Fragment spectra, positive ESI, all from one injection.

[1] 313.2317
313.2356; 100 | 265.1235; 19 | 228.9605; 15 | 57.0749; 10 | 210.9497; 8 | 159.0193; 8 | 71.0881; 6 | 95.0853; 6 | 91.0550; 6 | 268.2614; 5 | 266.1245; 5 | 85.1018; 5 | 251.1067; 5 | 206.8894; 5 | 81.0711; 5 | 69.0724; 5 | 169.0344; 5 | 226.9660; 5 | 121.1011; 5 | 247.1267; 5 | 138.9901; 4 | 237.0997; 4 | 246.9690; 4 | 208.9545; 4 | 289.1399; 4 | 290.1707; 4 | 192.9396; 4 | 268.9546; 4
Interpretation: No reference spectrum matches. Formula: undetermined. Fragments with one fitting formula: 121.1011 C9H13+, 95.0853 C7H11+, 91.0550 C7H7+, 85.1018 C6H13+, 81.0711 C6H9+. Possible markers: 91.0550 (benzyl or tropylium). Retention 8.3 min.

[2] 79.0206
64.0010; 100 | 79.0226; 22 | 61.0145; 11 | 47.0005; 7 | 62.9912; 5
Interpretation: Composition C2H7OS+; not identified further. A better scan would help confirm this. Some main peaks are unassigned, so the spectrum may be mixed. Retention 0.9 min.

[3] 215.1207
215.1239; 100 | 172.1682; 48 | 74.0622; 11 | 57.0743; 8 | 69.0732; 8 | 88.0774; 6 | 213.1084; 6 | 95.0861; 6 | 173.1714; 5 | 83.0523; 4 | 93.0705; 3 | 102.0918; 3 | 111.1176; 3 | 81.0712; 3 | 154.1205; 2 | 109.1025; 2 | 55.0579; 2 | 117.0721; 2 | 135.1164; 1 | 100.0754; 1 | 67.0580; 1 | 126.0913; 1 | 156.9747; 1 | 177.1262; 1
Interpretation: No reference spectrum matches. Formula: undetermined. Fragments with one fitting formula: 111.1176 C8H15+, 95.0861 C7H11+, 93.0705 C7H9+, 81.0712 C6H9+. Retention 11.2 min.

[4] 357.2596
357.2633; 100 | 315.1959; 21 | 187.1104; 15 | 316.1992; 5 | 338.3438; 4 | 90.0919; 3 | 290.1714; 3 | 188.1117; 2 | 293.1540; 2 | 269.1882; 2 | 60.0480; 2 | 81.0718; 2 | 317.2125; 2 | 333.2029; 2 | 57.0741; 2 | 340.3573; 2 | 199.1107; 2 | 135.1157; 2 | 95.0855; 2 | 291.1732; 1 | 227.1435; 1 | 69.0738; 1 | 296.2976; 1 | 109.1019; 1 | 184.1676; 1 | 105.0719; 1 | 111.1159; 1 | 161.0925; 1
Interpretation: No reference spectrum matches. Formula: undetermined. Fragments with one fitting formula: 111.1159 C8H15+, 109.1019 C8H13+, 95.0855 C7H11+, 90.0919 C4H12NO+. Retention 8.6 min.

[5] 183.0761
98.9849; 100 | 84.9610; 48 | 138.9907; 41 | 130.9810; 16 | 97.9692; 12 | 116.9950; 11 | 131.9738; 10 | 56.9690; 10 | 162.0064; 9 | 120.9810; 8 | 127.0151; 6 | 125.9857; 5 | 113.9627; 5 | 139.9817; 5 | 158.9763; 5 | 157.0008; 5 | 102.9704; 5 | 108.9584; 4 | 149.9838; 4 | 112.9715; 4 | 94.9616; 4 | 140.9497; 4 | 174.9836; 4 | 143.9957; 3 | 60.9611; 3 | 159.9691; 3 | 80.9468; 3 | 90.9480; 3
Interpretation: Ion C6H16O4P+, likely [M+H]+ of C6H15O4P; structure open. Some main peaks are unassigned, so the spectrum may be mixed. Retention 5.9 min.

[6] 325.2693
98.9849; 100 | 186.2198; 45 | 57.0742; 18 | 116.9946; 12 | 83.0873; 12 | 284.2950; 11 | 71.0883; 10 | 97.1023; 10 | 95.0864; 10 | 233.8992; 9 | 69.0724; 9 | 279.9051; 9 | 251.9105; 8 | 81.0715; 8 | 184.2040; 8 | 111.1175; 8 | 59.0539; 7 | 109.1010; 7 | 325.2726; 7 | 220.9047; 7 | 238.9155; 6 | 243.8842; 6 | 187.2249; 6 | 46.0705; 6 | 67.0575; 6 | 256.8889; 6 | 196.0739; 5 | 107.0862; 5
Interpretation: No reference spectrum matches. Formula: undetermined. Fragments with one fitting formula: 111.1175 C8H15+, 109.1010 C8H13+, 107.0862 C8H11+, 97.1023 C7H13+, 95.0864 C7H11+. Retention 9.8 min.

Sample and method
Species: Taonia atomaria
Acquired on: LCMS-qTOF
Study design: Surface metabolites of the brown alga Taonia atomaria were extracted by a brief methanol dip as part of the EMBRC-France EMPREINTES project.
Preparation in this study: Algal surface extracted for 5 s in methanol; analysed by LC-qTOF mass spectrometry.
Extract: methanol, 5 s surface dip
Material: algal surface extract
Project: Taonia atomaria EMPREINTES project
MassIVE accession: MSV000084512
